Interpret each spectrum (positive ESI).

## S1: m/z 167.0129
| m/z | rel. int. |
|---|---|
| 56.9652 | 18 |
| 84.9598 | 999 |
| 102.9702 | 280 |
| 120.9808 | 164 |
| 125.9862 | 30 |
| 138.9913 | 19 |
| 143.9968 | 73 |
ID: Likely inorganic or metal-containing ion. Estimated probability 0.80. Retention 262 s.

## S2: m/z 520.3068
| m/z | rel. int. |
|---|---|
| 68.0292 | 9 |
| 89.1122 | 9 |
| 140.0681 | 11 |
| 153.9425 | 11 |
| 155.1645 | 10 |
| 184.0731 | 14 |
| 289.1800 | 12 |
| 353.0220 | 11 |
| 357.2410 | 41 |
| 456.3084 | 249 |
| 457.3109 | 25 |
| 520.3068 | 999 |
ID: Tentative composition C27H47NNaO5S+. Estimated probability 0.69. Retention 262 s.
Chance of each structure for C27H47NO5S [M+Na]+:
  CC(CCC(=O)NCCS(C)=O)C1CCC2C3C(O)CC4CC(O)CCC4(C)C3CC(O)C12C 0.14
  other 0.86
Fragment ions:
  m/z 140.0681 C5H11NNaO2+
  m/z 184.0731 C10H11NNaO+
  m/z 289.1800 C18H25O3+
  m/z 357.2410 C21H34NaO3+ (C6H13NO2S lost)
  m/z 456.3084 C26H43NNaO4+ (CH4OS lost)
  m/z 520.3068 C27H47NNaO5S+ precursor

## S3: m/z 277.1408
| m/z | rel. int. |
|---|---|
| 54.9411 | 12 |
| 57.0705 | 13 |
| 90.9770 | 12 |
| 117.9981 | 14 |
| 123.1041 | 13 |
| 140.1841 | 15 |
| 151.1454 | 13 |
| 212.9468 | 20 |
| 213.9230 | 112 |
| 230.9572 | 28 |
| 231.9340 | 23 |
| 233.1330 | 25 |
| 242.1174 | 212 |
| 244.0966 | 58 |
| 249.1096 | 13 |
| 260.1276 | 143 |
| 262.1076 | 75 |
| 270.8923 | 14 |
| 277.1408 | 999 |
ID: The ion is C14H22NaO4+. Another ion of the same compound would help confirm this. Retention 264 s.

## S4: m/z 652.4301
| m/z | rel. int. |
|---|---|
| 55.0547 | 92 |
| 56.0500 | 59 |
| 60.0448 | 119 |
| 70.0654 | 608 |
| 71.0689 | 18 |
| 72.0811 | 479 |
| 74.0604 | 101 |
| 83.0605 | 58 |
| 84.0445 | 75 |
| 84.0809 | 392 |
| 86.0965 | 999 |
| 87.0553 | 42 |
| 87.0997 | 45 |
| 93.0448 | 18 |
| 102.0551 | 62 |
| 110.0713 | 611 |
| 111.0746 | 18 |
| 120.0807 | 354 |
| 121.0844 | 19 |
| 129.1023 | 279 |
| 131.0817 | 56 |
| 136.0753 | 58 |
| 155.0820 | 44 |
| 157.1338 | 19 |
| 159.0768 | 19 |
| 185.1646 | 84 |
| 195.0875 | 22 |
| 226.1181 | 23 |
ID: Small ions: 131.0817 C5H11N2O2+, 129.1023 C6H13N2O+, 120.0807 C8H10N+, 110.0713 C5H8N3+, 102.0551 C4H8NO2+, 86.0965 C5H12N+, 84.0809 C5H10N+, 84.0445 C4H6NO+, 83.0605 C4H7N2+, 74.0604 C3H8NO+, 72.0811 C4H10N+, 70.0654 C4H8N+, 60.0448 C2H6NO+, 56.0500 C3H6N+, 55.0547 C4H7+. Retention 266 s.

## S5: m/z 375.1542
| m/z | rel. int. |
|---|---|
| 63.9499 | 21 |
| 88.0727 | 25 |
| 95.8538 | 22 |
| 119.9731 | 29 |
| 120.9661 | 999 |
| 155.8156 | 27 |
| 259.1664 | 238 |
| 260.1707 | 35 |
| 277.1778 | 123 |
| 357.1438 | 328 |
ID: Precursor loses H2O to 357.1438, H3PO4 to 277.1778. Retention 266 s.

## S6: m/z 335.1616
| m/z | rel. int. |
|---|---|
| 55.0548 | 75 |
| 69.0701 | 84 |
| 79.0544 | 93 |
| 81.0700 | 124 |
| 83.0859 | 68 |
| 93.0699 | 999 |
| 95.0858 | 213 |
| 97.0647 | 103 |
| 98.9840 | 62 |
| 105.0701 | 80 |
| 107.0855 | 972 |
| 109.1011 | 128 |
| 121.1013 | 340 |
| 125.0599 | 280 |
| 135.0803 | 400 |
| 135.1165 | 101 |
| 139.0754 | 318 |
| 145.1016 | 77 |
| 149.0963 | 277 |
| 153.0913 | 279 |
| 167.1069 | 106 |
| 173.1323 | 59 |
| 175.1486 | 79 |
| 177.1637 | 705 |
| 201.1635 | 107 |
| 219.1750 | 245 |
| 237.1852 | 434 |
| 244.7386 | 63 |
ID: Tentative composition C17H23N2O5+. Another ion of the same compound would help confirm this. Estimated probability 0.58. Retention 266 s.
Fragment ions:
  m/z 55.0548 C4H7+
  m/z 69.0701 C5H9+
  m/z 79.0544 C6H7+
  m/z 81.0700 C6H9+
  m/z 83.0859 C6H11+
  m/z 93.0699 C7H9+
  m/z 95.0858 C7H11+
  m/z 97.0647 C6H9O+
  m/z 105.0701 C8H9+
  m/z 107.0855 C8H11+
  m/z 109.1011 C8H13+
  m/z 121.1013 C9H13+
  m/z 125.0599 C7H9O2+
  m/z 135.0803 C9H11O+
  m/z 135.1165 C10H15+
  m/z 139.0754 C8H11O2+ (C9H12N2O3 lost)
  m/z 145.1016 C11H13+ (C6H10N2O5 lost)
  m/z 149.0963 C10H13O+ (C7H10N2O4 lost)
  m/z 153.0913 C9H13O2+ (C8H10N2O3 lost)
  m/z 167.1069 C10H15O2+ (C7H8N2O3 lost)
  m/z 173.1323 C13H17+ (C4H6N2O5 lost)
  m/z 175.1486 C13H19+ (C4H4N2O5 lost)
  m/z 177.1637 C13H21+ (C4H2N2O5 lost)
  m/z 201.1635 C15H21+ (C2H2N2O5 lost)
  m/z 219.1750 C15H23O+ (C2N2O4 lost)

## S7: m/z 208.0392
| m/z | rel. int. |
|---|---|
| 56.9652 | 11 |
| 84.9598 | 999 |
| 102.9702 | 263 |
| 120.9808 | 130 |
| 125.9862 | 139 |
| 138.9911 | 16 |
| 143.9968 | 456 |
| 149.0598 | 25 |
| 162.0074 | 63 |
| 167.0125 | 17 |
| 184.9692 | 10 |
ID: Reads as calcium adduct ion (CaC7H10N3O2+). Estimated probability 0.80. Retention 268 s.

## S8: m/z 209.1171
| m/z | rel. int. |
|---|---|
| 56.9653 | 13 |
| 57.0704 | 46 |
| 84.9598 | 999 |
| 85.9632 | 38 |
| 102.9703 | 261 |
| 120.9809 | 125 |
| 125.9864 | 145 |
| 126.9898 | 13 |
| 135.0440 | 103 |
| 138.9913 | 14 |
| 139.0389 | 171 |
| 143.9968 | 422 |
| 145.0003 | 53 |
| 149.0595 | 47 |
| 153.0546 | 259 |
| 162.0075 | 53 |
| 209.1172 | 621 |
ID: Tentative composition C12H17O3+. Another ion of the same compound would help confirm this. Some main peaks are unassigned, so the spectrum may be mixed. Retention 269 s.

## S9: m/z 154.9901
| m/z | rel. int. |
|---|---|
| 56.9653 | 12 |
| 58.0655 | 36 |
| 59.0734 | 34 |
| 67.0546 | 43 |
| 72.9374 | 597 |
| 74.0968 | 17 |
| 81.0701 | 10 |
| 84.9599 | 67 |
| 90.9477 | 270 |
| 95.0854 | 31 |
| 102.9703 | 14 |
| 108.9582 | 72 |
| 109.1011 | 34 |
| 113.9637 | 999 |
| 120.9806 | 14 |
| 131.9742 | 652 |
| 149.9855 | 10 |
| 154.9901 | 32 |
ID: Likely inorganic or metal-containing ion. Estimated probability 0.80. Retention 273 s.

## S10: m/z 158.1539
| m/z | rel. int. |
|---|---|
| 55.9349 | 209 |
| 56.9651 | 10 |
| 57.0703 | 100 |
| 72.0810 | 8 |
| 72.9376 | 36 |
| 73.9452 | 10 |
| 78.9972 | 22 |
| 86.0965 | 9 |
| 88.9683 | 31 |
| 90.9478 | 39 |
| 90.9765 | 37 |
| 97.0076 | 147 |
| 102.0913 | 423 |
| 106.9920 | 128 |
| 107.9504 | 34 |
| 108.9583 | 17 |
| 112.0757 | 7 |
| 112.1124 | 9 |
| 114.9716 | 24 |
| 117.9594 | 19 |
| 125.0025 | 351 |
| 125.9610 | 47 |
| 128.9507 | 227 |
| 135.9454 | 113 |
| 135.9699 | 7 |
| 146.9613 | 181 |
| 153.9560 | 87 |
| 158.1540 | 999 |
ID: Ion C9H20NO+, likely [M+H]+ of C9H19NO; structure open. Retention 273 s.

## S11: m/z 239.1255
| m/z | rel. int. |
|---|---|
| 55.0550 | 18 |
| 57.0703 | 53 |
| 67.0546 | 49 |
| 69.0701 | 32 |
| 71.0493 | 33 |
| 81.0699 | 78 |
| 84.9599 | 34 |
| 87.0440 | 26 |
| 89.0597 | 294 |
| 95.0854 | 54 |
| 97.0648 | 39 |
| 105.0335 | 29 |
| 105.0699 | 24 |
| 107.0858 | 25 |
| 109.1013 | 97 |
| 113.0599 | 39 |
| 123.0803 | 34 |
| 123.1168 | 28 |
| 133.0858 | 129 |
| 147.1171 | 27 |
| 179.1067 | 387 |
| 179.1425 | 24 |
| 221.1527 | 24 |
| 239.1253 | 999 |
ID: [M+Na]+ of C11H20O4; best candidate, uncertain: Dimethyl azelate, COC(=O)CCCCCCCC(=O)OC. Another ion of the same compound would help confirm this. Estimated probability 0.55. Retention 274 s.
Fragment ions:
  m/z 55.0550 C4H7+ (C7H13NaO4 lost)
  m/z 57.0703 C4H9+ (C7H11NaO4 lost)
  m/z 67.0546 C5H7+ (C6H13NaO4 lost)
  m/z 69.0701 C5H9+ (C6H11NaO4 lost)
  m/z 71.0493 C4H7O+ (C7H13NaO3 lost)
  m/z 81.0699 C6H9+ (C5H11NaO4 lost)
  m/z 87.0440 C4H7O2+ (C7H13NaO2 lost)
  m/z 89.0597 C4H9O2+ (C7H11NaO2 lost)
  m/z 95.0854 C7H11+ (C4H9NaO4 lost)
  m/z 97.0648 C6H9O+ (C5H11NaO3 lost)
  m/z 105.0335 C7H5O+ (C4H15NaO3 lost)
  m/z 105.0699 C8H9+ (C3H11NaO4 lost)
  m/z 107.0858 C8H11+ (C3H9NaO4 lost)
  m/z 109.1013 C8H13+ (C3H7NaO4 lost)
  m/z 113.0599 C6H9O2+ (C5H11NaO2 lost)
  m/z 123.0803 C8H11O+ (C3H9NaO3 lost)
  m/z 123.1168 C9H15+ (C2H5NaO4 lost)
  m/z 133.0858 C6H13O3+ (C5H7NaO lost)
  m/z 147.1171 C11H15+ (H5NaO4 lost)
  m/z 179.1067 C11H15O2+ (H5NaO2 lost)
  m/z 239.1253 C11H20NaO4+ precursor

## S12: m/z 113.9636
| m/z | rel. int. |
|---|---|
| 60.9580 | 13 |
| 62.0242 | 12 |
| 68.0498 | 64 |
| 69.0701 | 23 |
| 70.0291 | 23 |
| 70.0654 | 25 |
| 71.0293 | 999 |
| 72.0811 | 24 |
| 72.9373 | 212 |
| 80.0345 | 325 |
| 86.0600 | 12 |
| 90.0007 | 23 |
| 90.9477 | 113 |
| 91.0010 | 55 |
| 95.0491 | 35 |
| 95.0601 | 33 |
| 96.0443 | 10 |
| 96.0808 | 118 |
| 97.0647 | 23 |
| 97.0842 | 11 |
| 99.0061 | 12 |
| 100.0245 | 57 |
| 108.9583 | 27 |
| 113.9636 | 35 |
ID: Reads as iron adduct ion (FeC2H4NO+). A better scan would help confirm this. Estimated probability 0.95. Retention 274 s.

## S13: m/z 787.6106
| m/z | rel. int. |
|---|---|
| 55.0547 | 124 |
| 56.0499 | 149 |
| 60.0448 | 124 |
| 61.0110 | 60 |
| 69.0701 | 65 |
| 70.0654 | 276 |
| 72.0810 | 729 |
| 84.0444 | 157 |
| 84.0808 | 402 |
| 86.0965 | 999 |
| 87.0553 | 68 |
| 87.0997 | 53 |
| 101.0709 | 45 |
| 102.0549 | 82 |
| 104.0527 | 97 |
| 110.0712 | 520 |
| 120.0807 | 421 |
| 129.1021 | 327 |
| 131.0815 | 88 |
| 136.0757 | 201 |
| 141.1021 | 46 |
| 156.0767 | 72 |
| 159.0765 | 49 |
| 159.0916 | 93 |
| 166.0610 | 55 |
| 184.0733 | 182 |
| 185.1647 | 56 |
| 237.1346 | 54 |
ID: Small ions: 159.0916 C10H11N2+, 156.0767 C6H10N3O2+, 136.0757 C8H10NO+, 131.0815 C5H11N2O2+, 129.1021 C6H13N2O+, 120.0807 C8H10N+, 110.0712 C5H8N3+, 102.0549 C4H8NO2+, 87.0553 C3H7N2O+, 86.0965 C5H12N+, 84.0808 C5H10N+, 84.0444 C4H6NO+, 72.0810 C4H10N+, 70.0654 C4H8N+, 69.0701 C5H9+, 60.0448 C2H6NO+, 56.0499 C3H6N+, 55.0547 C4H7+. Retention 275 s.

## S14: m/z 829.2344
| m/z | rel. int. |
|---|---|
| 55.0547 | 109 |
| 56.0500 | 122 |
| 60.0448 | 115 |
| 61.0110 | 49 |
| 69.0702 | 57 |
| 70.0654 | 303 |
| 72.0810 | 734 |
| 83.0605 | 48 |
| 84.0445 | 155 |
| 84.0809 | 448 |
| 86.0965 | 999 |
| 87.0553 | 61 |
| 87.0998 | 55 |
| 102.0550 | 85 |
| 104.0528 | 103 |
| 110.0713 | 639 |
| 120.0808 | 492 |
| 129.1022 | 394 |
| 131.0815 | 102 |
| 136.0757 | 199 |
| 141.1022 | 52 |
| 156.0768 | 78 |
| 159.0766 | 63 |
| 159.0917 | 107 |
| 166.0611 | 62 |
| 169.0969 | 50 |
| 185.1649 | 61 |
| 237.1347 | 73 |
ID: Small ions: 159.0917 C10H11N2+, 159.0766 C6H11N2O3+, 156.0768 C6H10N3O2+, 141.1022 C7H13N2O+, 136.0757 C8H10NO+, 131.0815 C5H11N2O2+, 129.1022 C6H13N2O+, 120.0808 C8H10N+, 110.0713 C5H8N3+, 102.0550 C4H8NO2+, 87.0553 C3H7N2O+, 86.0965 C5H12N+, 84.0809 C5H10N+, 84.0445 C4H6NO+, 72.0810 C4H10N+, 70.0654 C4H8N+, 69.0702 C5H9+, 60.0448 C2H6NO+, 56.0500 C3H6N+, 55.0547 C4H7+. Retention 277 s.

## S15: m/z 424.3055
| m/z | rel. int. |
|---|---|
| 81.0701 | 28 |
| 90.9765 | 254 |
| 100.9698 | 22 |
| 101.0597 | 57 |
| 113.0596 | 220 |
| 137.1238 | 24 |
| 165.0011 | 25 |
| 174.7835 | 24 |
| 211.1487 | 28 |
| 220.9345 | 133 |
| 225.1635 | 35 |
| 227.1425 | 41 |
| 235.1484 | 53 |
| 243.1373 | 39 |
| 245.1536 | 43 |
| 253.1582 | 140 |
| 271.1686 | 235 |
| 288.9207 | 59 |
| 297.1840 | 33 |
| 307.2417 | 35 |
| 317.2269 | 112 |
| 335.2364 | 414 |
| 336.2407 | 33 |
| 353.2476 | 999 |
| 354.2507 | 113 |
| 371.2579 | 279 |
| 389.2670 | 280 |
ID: [M+NH4]+ of C24H38O5, probably 3-alpha-7-beta-12-keto, CC(CCC(=O)O)C1CCC2C3C(O)CC4CC(O)CCC4(C)C3CC(=O)C12C. Likely class: Steroids and steroid derivatives. Estimated probability 0.75. Retention 278 s.
Chance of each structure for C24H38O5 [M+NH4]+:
  3-alpha-7-beta-12-keto, CC(CCC(=O)O)C1CCC2C3C(O)CC4CC(O)CCC4(C)C3CC(=O)C12C 0.75
  other 0.25
Fragment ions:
  m/z 101.0597 C5H9O2+
  m/z 113.0596 C6H9O2+
  m/z 227.1425 C16H19O+ (C8H23NO4 lost)
  m/z 335.2364 C24H31O+ (H11NO4 lost)
  m/z 353.2476 C24H33O2+ (H9NO3 lost)
  m/z 371.2579 C24H35O3+ (2 H2O + NH3 lost)
  m/z 389.2670 C24H37O4+ (H2O + NH3 lost)

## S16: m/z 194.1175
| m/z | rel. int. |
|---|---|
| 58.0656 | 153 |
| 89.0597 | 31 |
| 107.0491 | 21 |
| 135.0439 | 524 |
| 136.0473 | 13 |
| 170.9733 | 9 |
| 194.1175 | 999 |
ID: [M]+ of C11H16NO2; best candidate, uncertain: (4-carboxyphenyl)methyl-trimethylazanium, C[N+](C)(C)Cc1ccc(C(=O)O)cc1. Estimated probability 0.58. Retention 279 s.
Chance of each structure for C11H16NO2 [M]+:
  (4-carboxyphenyl)methyl-trimethylazanium, C[N+](C)(C)Cc1ccc(C(=O)O)cc1 0.58
  (3-carboxyphenyl)methyl-trimethylazanium, C[N+](C)(C)Cc1cccc(C(=O)O)c1 0.06
  other 0.36
Fragment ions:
  m/z 58.0656 C3H8N+ (C8H8O2 lost)
  m/z 107.0491 C7H7O+ (C4H9NO lost)
  m/z 135.0439 C8H7O2+ (C3H9N lost)
  m/z 194.1175 C11H16NO2+ precursor

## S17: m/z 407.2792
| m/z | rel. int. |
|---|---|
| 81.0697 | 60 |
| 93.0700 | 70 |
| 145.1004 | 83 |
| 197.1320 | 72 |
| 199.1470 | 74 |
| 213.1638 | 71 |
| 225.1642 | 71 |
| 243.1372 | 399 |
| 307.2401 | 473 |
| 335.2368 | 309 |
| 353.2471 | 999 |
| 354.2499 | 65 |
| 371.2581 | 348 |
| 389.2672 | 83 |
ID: [M+H]+ of C24H38O5, probably 3-alpha-7-beta-12-keto, CC(CCC(=O)O)C1CCC2C3C(O)CC4CC(O)CCC4(C)C3CC(=O)C12C. Likely class: Steroids and steroid derivatives. Estimated probability 0.72. Retention 280 s.
Chance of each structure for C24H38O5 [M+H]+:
  3-alpha-7-beta-12-keto, CC(CCC(=O)O)C1CCC2C3C(O)CC4CC(O)CCC4(C)C3CC(=O)C12C 0.72
  other 0.28
Fragment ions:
  m/z 81.0697 C6H9+
  m/z 93.0700 C7H9+
  m/z 145.1004 C11H13+
  m/z 197.1320 C15H17+
  m/z 213.1638 C16H21+ (C8H18O5 lost)
  m/z 335.2368 C24H31O+ (H8O4 lost)
  m/z 353.2471 C24H33O2+ (3 H2O lost)
  m/z 371.2581 C24H35O3+ (2 H2O lost)
  m/z 389.2672 C24H37O4+ (H2O lost)

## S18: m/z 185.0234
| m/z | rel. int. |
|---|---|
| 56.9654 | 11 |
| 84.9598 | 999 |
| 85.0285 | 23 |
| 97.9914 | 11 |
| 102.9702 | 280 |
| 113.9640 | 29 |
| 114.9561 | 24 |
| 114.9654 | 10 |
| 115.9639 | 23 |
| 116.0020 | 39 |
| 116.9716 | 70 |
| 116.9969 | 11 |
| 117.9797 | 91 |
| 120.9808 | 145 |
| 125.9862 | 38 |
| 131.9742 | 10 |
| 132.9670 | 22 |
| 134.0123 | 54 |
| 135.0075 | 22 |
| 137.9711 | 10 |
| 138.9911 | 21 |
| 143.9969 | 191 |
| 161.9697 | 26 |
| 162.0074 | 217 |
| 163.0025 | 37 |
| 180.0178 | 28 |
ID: Reads as calcium adduct ion (CaC5H9N2O3+). Estimated probability 0.93. Retention 280 s.

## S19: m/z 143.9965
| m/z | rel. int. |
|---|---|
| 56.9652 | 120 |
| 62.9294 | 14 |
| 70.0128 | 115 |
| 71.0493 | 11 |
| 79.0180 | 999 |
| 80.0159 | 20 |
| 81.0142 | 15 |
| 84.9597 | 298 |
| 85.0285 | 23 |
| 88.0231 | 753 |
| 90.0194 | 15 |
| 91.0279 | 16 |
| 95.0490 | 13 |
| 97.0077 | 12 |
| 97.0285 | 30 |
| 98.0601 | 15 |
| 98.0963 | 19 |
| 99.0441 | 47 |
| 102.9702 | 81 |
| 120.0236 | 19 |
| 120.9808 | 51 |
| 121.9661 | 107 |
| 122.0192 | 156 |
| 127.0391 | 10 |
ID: Likely inorganic or metal-containing ion. A better scan would help confirm this. Estimated probability 0.78. Retention 284 s.
